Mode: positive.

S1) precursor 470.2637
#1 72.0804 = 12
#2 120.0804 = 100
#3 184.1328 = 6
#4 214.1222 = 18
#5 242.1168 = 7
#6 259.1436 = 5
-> Ion formula probably C26H36N3O5+. (p = 0.69). It comes off at 18.1 min.
Fragment ions: 72.0804 = C4H10N+ | 120.0804 = C8H10N+ | 184.1328 = C10H18NO2+ | 214.1222 = C14H16NO+ | 242.1168 = C15H16NO2+ | 259.1436 = C15H19N2O2+

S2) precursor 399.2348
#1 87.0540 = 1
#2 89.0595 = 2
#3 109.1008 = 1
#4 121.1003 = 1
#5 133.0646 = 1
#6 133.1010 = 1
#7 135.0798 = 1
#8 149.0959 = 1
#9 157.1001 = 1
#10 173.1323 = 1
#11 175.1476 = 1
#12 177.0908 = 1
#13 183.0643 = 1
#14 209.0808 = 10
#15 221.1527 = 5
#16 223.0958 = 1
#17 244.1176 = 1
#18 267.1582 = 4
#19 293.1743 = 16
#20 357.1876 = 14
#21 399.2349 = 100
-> Ion formula probably C19H36NaO7+. A better scan would help confirm this. (p = 0.78). It comes off at 16.9 min.
Fragment ions: 89.0595 = C4H9O2+ | 109.1008 = C8H13+ | 121.1003 = C9H13+ | 133.0646 = C9H9O+ | 133.1010 = C10H13+ | 135.0798 = C9H11O+ | 149.0959 = C10H13O+ | 157.1001 = C12H13+ | 173.1323 = C13H17+ | 177.0908 = C11H13O2+ | 183.0643 = C9H11O4+ | 209.0808 = C11H13O4+ (loss of C8H23NaO3) | 293.1743 = C17H25O4+ (loss of C2H11NaO3) | 357.1876 = C16H30NaO7+ (loss of C3H6) | 399.2349 = precursor

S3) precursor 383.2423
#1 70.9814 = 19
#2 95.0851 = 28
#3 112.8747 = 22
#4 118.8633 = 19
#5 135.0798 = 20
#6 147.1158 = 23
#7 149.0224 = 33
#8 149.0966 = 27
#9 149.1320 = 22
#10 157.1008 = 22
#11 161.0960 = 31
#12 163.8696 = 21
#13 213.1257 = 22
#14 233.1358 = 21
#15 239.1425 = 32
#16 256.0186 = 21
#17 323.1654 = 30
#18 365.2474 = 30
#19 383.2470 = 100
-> Ion formula probably C21H35O6+. It comes off at 17.8 min.

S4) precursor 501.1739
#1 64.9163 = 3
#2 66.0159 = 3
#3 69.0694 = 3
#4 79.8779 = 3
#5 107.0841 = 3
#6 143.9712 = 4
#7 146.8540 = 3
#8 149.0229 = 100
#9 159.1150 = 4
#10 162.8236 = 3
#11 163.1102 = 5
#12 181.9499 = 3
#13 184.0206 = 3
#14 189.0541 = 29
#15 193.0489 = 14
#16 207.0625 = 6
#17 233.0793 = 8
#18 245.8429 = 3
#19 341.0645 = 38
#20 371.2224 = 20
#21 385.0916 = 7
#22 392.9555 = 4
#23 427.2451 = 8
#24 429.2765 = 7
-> Ion formula probably C26H29O10+. (p = 0.66). It comes off at 17.1 min.
Fragment ions: 149.0229 = C8H5O3+ | 189.0541 = C11H9O3+ | 193.0489 = C10H9O4+ | 233.0793 = C13H13O4+ | 341.0645 = C18H13O7+ (loss of C8H16O3) | 385.0916 = C20H17O8+ (loss of C6H12O2)

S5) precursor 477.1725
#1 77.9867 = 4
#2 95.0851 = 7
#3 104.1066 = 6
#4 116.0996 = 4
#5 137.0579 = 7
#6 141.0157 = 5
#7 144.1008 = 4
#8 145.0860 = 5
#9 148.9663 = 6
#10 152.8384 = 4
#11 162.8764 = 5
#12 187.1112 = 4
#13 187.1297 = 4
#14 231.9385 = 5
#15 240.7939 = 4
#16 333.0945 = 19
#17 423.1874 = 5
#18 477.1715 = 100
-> The ion is C22H30NaO10+. Another ion of the same compound would help confirm this. It comes off at 17.1 min.

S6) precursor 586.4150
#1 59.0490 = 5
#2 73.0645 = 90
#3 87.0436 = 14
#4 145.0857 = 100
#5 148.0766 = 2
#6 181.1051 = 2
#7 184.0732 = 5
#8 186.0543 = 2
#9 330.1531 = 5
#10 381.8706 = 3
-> C28H60NO11+; most likely C28H56O11 as [M+NH4]+. No structure assigned. (p = 0.76). It comes off at 16.8 min.
Fragment ions: 59.0490 = C3H7O+ | 73.0645 = C4H9O+ | 87.0436 = C4H7O2+ | 145.0857 = C7H13O3+

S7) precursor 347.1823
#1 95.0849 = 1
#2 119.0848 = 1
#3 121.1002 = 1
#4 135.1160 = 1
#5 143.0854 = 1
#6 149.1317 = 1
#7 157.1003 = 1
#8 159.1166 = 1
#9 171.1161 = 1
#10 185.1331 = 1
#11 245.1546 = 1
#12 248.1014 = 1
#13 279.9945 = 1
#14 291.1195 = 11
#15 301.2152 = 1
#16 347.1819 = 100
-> C18H28NaO5+; most likely C18H28O5 as [M+Na]+. No structure assigned. (p = 0.79). It comes off at 17.8 min.
Fragment ions: 95.0849 = C7H11+ | 119.0848 = C9H11+ | 121.1002 = C9H13+ | 135.1160 = C10H15+ | 143.0854 = C11H11+ | 149.1317 = C11H17+ (loss of C7H11NaO5) | 157.1003 = C12H13+ (loss of C6H15NaO5) | 159.1166 = C12H15+ (loss of C6H13NaO5) | 171.1161 = C13H15+ (loss of C5H13NaO5) | 291.1195 = C14H20NaO5+ (loss of C4H8) | 347.1819 = precursor

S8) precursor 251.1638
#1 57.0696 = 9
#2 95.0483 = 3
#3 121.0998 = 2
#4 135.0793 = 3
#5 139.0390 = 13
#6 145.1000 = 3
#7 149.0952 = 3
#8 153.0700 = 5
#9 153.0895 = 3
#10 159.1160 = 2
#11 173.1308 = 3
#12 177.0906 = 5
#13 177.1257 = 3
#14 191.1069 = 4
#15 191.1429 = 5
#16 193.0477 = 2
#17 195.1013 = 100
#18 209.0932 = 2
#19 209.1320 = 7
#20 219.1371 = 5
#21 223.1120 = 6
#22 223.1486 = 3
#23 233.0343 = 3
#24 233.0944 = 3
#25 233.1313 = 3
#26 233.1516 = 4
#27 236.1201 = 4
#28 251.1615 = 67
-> Neutral losses: C4H8 to 195.1013. Ranked ion formulas (unconfirmed): C15H23O3+ (46% of fragment height). If C15H23O3+: main product ions: 219.1371 C14H19O2+, 195.1013 C11H15O3+, 191.1429 C13H19O+, 177.0906 C11H13O2+, 153.0700 C12H9+, 139.0390 C7H7O3+, 57.0696 C4H9+. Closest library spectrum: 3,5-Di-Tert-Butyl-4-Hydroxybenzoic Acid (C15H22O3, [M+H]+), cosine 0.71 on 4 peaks; too weak to name it. It comes off at 16.8 min.

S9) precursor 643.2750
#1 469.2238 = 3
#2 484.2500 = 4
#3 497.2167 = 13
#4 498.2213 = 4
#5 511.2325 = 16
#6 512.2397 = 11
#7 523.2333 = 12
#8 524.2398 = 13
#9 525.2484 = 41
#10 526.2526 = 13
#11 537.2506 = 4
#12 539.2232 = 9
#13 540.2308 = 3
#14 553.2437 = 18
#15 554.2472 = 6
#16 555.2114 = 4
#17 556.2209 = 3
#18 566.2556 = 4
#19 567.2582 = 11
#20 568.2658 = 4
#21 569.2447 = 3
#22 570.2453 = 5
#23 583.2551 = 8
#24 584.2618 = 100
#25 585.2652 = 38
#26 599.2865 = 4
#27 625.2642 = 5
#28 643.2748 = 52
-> C35H39N4O8+; most likely C35H38N4O8 as [M+H]+. No structure assigned. It comes off at 17.6 min.

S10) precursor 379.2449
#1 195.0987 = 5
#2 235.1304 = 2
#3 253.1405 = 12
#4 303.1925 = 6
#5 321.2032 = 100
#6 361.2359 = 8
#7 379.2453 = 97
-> C20H36NaO5+; most likely C20H36O5 as [M+Na]+. No structure assigned. (p = 0.79). It comes off at 17.0 min.
Fragment ions: 195.0987 = C9H16NaO3+ (loss of C11H20O2) | 253.1405 = C12H22NaO4+ (loss of C8H14O) | 303.1925 = C17H28NaO3+ (loss of C3H8O2) | 321.2032 = C17H30NaO4+ (loss of C3H6O) | 379.2453 = precursor

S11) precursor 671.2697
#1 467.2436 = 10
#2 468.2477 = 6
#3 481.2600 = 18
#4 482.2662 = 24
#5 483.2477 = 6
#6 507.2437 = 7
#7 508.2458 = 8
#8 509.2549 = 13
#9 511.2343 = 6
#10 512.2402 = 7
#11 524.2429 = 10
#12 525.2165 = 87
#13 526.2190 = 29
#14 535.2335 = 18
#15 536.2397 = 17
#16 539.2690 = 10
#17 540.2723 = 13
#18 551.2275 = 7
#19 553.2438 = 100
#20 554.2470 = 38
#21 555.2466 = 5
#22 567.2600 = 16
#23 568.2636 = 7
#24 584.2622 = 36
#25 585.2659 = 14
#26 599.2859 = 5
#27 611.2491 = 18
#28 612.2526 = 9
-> Neutral losses: C2H4O2 to 611.2491. Ranked ion formulas (unconfirmed): C36H39N4O9+ (93% of fragment height). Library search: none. It comes off at 17.8 min.

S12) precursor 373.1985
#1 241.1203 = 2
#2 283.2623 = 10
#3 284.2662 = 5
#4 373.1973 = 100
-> Ion formula probably C20H30NaO5+. It comes off at 17.6 min.

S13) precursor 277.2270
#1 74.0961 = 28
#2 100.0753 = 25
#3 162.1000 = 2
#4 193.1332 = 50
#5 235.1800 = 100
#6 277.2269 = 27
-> Tentatively 3-[2,6-di(propan-2-yl)phenyl]-1,1-diethylurea, CCN(CC)C(=O)Nc1c(C(C)C)cccc1C(C)C (C17H28N2O, [M+H]+). Likely class: Benzene and substituted derivatives. (p = 0.66). It comes off at 16.9 min.
Fragment ions: 74.0961 = C4H12N+ | 100.0753 = C5H10NO+ (loss of C12H19N) | 193.1332 = C11H17N2O+ (loss of C6H12) | 235.1800 = C14H23N2O+ (loss of C3H6) | 277.2269 = precursor
Chance of each structure for C17H28N2O [M+H]+: 0.66 3-[2,6-di(propan-2-yl)phenyl]-1,1-diethylurea, CCN(CC)C(=O)Nc1c(C(C)C)cccc1C(C)C | 0.34 something else

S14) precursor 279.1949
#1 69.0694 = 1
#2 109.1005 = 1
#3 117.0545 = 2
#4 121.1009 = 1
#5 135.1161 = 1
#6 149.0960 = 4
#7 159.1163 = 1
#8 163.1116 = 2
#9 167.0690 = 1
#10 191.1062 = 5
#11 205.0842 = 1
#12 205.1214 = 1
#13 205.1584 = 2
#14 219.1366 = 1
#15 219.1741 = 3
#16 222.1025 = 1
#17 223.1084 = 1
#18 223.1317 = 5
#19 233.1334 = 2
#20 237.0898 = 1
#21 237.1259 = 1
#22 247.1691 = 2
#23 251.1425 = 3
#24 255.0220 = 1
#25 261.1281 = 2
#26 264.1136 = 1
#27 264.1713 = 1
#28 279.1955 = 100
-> C17H27O3+; most likely C17H26O3 as [M+H]+. No structure assigned. (p = 0.84). It comes off at 17.7 min.
Fragment ions: 69.0694 = C5H9+ | 109.1005 = C8H13+ (loss of C9H14O3) | 117.0545 = C5H9O3+ (loss of C12H18) | 121.1009 = C9H13+ (loss of C8H14O3) | 135.1161 = C10H15+ (loss of C7H12O3) | 149.0960 = C10H13O+ (loss of C7H14O2) | 159.1163 = C12H15+ (loss of C5H12O3) | 163.1116 = C11H15O+ (loss of C6H12O2) | 167.0690 = C9H11O3+ (loss of C8H16) | 191.1062 = C12H15O2+ (loss of C5H12O) | 205.1214 = C13H17O2+ (loss of C4H10O) | 205.1584 = C14H21O+ (loss of C3H6O2) | 219.1366 = C14H19O2+ (loss of C3H8O) | 219.1741 = C15H23O+ (loss of C2H4O2) | 223.1317 = C13H19O3+ (loss of C4H8) | 247.1691 = C16H23O2+ (loss of CH4O) | 264.1713 = C16H24O3+• | 279.1955 = precursor

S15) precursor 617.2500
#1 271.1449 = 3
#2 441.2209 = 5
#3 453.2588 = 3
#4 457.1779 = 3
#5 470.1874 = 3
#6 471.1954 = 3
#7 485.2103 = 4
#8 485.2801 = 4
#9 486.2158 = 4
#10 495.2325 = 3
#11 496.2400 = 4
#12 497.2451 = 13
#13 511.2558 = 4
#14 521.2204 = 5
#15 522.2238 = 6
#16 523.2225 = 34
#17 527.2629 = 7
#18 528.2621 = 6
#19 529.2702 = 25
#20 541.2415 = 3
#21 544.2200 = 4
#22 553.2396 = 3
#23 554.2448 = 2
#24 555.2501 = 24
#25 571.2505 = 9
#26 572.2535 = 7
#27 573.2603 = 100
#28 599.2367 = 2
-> Ion formula probably C33H35N4O8+. What was isolated is the M+2 isotope of that ion. It comes off at 17.7 min.

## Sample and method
Source given for the study: environmental samples
Mass spectrometer: Q Exactive
Preparation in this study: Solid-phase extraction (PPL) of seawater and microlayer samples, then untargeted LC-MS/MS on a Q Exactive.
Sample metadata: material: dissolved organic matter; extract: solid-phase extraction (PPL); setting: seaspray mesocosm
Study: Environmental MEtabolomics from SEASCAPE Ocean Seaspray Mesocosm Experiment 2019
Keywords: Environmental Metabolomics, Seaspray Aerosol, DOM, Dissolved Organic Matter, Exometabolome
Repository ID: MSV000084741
